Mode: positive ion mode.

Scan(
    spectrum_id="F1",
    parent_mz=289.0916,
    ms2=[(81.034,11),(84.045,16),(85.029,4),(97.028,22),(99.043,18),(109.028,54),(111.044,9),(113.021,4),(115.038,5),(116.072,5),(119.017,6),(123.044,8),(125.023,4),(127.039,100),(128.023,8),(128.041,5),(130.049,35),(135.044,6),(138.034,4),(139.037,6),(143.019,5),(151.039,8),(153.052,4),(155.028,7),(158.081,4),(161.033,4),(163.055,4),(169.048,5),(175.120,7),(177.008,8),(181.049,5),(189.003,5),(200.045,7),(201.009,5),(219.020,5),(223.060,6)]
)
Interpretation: Ion formula C12H17O8+; adduct and structure open. This scan alone may not settle the call. Retention 21 s.
Peak formulas, by exact mass: 81.034 = C5H5O+ | 97.028 = C5H5O2+ (loss of C7H12O6) | 109.028 = C6H5O2+ (loss of C6H12O6) | 111.044 = C6H7O2+ (loss of C6H10O6) | 115.038 = C5H7O3+ (loss of C7H10O5) | 123.044 = C7H7O2+ (loss of C5H10O6) | 125.023 = C6H5O3+ (loss of C6H12O5) | 127.039 = C6H7O3+ (loss of C6H10O5) | 135.044 = C8H7O2+ (loss of C4H10O6) | 151.039 = C8H7O3+ (loss of C4H10O5) | 169.048 = C8H9O4+ (loss of C4H8O4) | 181.049 = C9H9O4+ (loss of C3H8O4) | 189.003 = C6H5O7+ (loss of C6H12O) | 223.060 = C11H11O5+ (loss of CH6O3)

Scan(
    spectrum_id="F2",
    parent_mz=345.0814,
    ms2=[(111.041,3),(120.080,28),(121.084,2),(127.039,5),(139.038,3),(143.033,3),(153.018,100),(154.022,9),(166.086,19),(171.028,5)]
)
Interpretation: Fragments with one fitting formula: 127.039 C6H7O3+, 120.080 C8H10N+. Often a marker: 120.080 (phenylalanine immonium); isomers are possible. Retention 28 s.

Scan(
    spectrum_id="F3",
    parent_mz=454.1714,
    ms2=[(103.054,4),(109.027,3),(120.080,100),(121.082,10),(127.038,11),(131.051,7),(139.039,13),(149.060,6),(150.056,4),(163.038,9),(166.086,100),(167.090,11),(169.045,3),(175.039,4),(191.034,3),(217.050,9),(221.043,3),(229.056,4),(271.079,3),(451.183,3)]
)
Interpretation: Tentative composition C21H28NO10+. This ion alone may not settle the call. Retention 32 s.
Peak formulas, by exact mass: 120.080 = C8H10N+ | 127.038 = C6H7O3+ | 139.039 = C7H7O3+ | 149.060 = C9H9O2+ | 163.038 = C9H7O3+ | 166.086 = C9H12NO2+

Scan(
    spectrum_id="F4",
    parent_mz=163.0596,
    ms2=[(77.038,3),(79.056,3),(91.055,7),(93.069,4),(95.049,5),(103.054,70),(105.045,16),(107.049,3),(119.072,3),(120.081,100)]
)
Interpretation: Fragments with one fitting formula: 105.045 C6H5N2+, 91.055 C7H7+. Retention 34 s.

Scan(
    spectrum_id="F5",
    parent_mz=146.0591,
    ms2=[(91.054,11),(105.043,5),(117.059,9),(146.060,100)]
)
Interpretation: Tentative composition C9H8NO+. This scan alone may not settle the call. Retention 62 s.

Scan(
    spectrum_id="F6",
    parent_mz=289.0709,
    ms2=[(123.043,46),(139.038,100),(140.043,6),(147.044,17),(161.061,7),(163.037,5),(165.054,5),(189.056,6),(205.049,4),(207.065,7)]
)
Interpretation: Ion C15H13O6+, likely [M+H]+ of C15H12O6; structure open. Class: Flavonoids. Retention 76 s.
Peak formulas, by exact mass: 123.043 = C7H7O2+ (loss of C8H6O4) | 139.038 = C7H7O3+ (loss of C8H6O3) | 147.044 = C9H7O2+ (loss of C6H6O4) | 165.054 = C9H9O3+ (loss of C6H4O3) | 205.049 = C11H9O4+ (loss of C4H4O2) | 207.065 = C11H11O4+ (loss of C4H2O2)
Candidates, with the chance of each: 0.18 O=C1C=CC(C2Oc3cc(O)cc(O)c3CC2O)=CC1=O as [M+H]+ | 0.05 Epigallocatechin, Oc1cc(O)c2c(c1)OC(c1cc(O)c(O)c(O)c1)C(O)C2 as [M+H-H2O]+ | 0.03 Oc1ccc2c(c1)OC1c3c(O)cc(O)cc3OC2C1O as [M+H]+ | 0.74 other

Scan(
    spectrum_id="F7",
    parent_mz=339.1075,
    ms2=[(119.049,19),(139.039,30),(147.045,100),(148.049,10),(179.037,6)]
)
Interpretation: Tentatively O=C(C=Cc1ccc(O)cc1)OC1CC(O)(C(=O)O)CC(O)C1O or a related isomer (C16H18O8, [M+H]+). Retention 80 s.
Peak formulas, by exact mass: 119.049 = C8H7O+ | 139.039 = C7H7O3+ | 147.045 = C9H7O2+ (loss of C7H12O6)
Candidates for C16H18O8 [M+H]+, with the chance of each: 0.32 O=C(C=Cc1ccc(O)cc1)OC1CC(O)(C(=O)O)CC(O)C1O | 0.10 4-P-Coumaroylquinic acid, O=C(C=Cc1ccc(O)cc1)OC1C(O)CC(O)(C(=O)O)CC1O | 0.04 O=C(C=Cc1ccc(O)cc1)OC(=O)C1(O)CC(O)C(O)C(O)C1 | 0.54 other

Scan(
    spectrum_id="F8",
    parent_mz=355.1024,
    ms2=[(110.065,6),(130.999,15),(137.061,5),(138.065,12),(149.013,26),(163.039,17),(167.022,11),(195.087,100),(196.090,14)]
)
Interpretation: Ion formula C16H19O9+; adduct and structure open. This scan alone may not settle the call. Retention 134 s.

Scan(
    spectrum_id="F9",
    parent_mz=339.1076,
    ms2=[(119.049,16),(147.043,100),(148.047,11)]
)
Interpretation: Tentatively 4-P-Coumaroylquinic acid, O=C(C=Cc1ccc(O)cc1)OC1C(O)CC(O)(C(=O)O)CC1O or a related isomer (C16H18O8, [M+H]+). Retention 190 s.
Peak formulas, by exact mass: 119.049 = C8H7O+ | 147.043 = C9H7O2+ (loss of C7H12O6)
Candidates for C16H18O8 [M+H]+, with the chance of each: 0.30 O=C(C=Cc1ccc(O)cc1)OC1CC(O)(C(=O)O)CC(O)C1O | 0.12 4-P-Coumaroylquinic acid, O=C(C=Cc1ccc(O)cc1)OC1C(O)CC(O)(C(=O)O)CC1O | 0.58 other

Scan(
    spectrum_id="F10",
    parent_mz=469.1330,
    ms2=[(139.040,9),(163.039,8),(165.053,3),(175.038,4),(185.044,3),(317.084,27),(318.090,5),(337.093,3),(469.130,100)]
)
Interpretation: [M+Na]+ of C19H26O12; probably Gaultherin, COC(=O)c1ccccc1OC1OC(COC2OCC(O)C(O)C2O)C(O)C(O)C1O or a near isomer. Class: Organooxygen compounds. Retention 201 s.
Peak formulas, by exact mass: 139.040 = C7H7O3+ | 163.039 = C9H7O3+ | 165.053 = C7H10NaO3+ | 175.038 = C10H7O3+ | 185.044 = C8H9O5+ | 317.084 = C11H18NaO9+ (loss of C8H8O3) | 469.130 = precursor
Candidates for C19H26O12 [M+Na]+, with the chance of each: 0.38 Gaultherin, COC(=O)c1ccccc1OC1OC(COC2OCC(O)C(O)C2O)C(O)C(O)C1O | 0.62 other

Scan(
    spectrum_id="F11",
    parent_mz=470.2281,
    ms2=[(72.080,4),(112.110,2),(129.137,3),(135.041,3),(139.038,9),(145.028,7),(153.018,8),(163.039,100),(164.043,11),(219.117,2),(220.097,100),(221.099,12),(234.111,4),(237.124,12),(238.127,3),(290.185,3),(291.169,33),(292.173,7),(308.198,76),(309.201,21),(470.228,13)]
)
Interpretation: Tentatively NCCCN(CCCCNC(=O)C=Cc1ccc(O)c(O)c1)C(=O)C=Cc1ccc(O)c(O)c1 or a related isomer (C25H31N3O6, [M+H]+). Retention 208 s.
Peak formulas, by exact mass: 139.038 = C7H7O3+ | 145.028 = C9H5O2+ | 153.018 = C7H5O4+ | 163.039 = C9H7O3+ | 220.097 = C12H14NO3+ | 234.111 = C13H16NO3+ | 237.124 = C12H17N2O3+ | 291.169 = C16H23N2O3+ (loss of C9H9NO3) | 470.228 = precursor
Candidates for C25H31N3O6 [M+H]+, with the chance of each: 0.30 Di-caffeoyl-spermidine, O=C(C=Cc1ccc(O)c(O)c1)NCCCCNCCCNC(=O)C=Cc1ccc(O)c(O)c1 | 0.11 NCCCCN(CCCNC(=O)C=Cc1ccc(O)c(O)c1)C(=O)C=Cc1ccc(O)c(O)c1 | 0.06 NCCCN(CCCCNC(=O)C=Cc1ccc(O)c(O)c1)C(=O)C=Cc1ccc(O)c(O)c1 | 0.53 other

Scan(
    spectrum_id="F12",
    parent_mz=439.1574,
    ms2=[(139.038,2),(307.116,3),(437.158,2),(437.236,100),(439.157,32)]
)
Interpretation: Tentative composition C19H28NaO10+. This ion alone may not settle the call. Some main peaks are unassigned, so the spectrum may be mixed. Retention 209 s.

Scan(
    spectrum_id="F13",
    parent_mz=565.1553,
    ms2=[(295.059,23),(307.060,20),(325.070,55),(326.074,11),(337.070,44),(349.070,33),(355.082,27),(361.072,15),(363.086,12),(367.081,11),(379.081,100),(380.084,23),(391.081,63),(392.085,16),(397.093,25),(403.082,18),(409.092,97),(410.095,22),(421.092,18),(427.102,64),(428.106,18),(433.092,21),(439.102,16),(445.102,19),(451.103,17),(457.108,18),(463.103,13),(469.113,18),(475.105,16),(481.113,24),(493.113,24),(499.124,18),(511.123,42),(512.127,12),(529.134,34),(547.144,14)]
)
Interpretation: Ion formula C26H29O14+; adduct and structure open. Class: Flavonoids. Retention 212 s.
Peak formulas, by exact mass: 295.059 = C17H11O5+ | 307.060 = C18H11O5+ | 325.070 = C18H13O6+ | 337.070 = C19H13O6+ | 355.082 = C19H15O7+ | 367.081 = C20H15O7+ (loss of C6H14O7) | 397.093 = C21H17O8+ (loss of C5H12O6) | 403.082 = C23H15O7+ (loss of C3H14O7) | 421.092 = C23H17O8+ (loss of C3H12O6) | 427.102 = C22H19O9+ (loss of C4H10O5) | 433.092 = C24H17O8+ (loss of C2H12O6) | 439.102 = C23H19O9+ (loss of C3H10O5) | 451.103 = C24H19O9+ (loss of C2H10O5) | 463.103 = C25H19O9+ (loss of CH10O5) | 469.113 = C24H21O10+ (loss of C2H8O4) | 475.105 = C19H23O14+ (loss of C7H6) | 481.113 = C25H21O10+ (loss of CH8O4) | 493.113 = C26H21O10+ (loss of H8O4) | 499.124 = C25H23O11+ (loss of CH6O3) | 511.123 = C26H23O11+ (loss of 3 H2O) | 529.134 = C26H25O12+ (loss of 2 H2O) | 547.144 = C26H27O13+ (loss of H2O)

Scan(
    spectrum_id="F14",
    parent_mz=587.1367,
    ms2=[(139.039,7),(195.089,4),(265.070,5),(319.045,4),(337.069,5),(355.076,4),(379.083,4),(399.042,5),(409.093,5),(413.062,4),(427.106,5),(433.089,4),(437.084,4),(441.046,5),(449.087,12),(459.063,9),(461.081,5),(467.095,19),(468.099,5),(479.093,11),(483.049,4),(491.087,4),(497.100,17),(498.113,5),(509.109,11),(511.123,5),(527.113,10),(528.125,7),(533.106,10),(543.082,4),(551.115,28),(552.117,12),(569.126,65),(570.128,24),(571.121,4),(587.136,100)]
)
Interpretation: Ion C26H28NaO14+, likely [M+Na]+ of C26H28O14; structure open. Class: Flavonoids. Retention 212 s.
Peak formulas, by exact mass: 139.039 = C7H7O3+ | 265.070 = C13H13O6+ | 319.045 = C15H11O8+ | 337.069 = C19H13O6+ | 379.083 = C12H20NaO12+ | 449.087 = C24H17O9+ (loss of C2H11NaO5) | 479.093 = C23H20NaO10+ (loss of C3H8O4) | 509.109 = C26H21O11+ (loss of H7NaO3) | 511.123 = C26H23O11+ (loss of H5NaO3) | 527.113 = C24H24NaO12+ (loss of C2H4O2) | 569.126 = C26H26NaO13+ (loss of H2O) | 587.136 = precursor
Candidates for C26H28O14 [M+Na]+, with the chance of each: 0.22 Schaftoside, O=c1cc(-c2ccc(O)cc2)oc2c(C3OCC(O)C(O)C3O)c(O)c(C3OC(CO)C(O)C(O)C3O)c(O)c12 | 0.14 Isoschaftoside, O=c1cc(-c2ccc(O)cc2)oc2c(C3OC(CO)C(O)C(O)C3O)c(O)c(C3OCC(O)C(O)C3O)c(O)c12 | 0.07 Apigenin 6-C-glucoside 8-C-arabinoside, O=c1cc(-c2ccc(O)cc2)oc2c(C3OC(CO)C(O)C3O)c(O)c(C3OC(CO)C(O)C(O)C3O)c(O)c12 | 0.06 COc1ccc(-c2cc(=O)c3c(O)c(C4OCC(O)C(O)C4O)c(O)c(C4OCC(O)C(O)C4O)c3o2)cc1O | 0.51 other

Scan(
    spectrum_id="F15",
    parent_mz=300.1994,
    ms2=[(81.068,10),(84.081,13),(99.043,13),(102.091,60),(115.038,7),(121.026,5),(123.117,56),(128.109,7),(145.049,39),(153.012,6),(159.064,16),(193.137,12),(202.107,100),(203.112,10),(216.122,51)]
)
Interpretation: Reads as magnesium adduct ion (MgC12H31NO4Na+). Retention 217 s.

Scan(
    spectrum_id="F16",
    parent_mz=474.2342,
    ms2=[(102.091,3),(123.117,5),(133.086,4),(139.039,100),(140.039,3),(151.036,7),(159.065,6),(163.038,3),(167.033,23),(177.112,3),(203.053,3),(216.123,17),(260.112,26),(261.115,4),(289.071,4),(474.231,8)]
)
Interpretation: Fragments with one fitting formula: 139.039 C7H7O3+, 123.117 C9H15+. Retention 217 s.

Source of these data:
Source given for the study: food metagenome
MS platform: maXis
This injection: material: beverage; food category: beverage_nonalcoholic; extract: ethanol-water (9:1); method: C18 reverse phase UHPLC, ESI positive, Bruker maXis impact HD; setting: liquid
Study: GFOP - Food - Beverage - Data set 1
Accession: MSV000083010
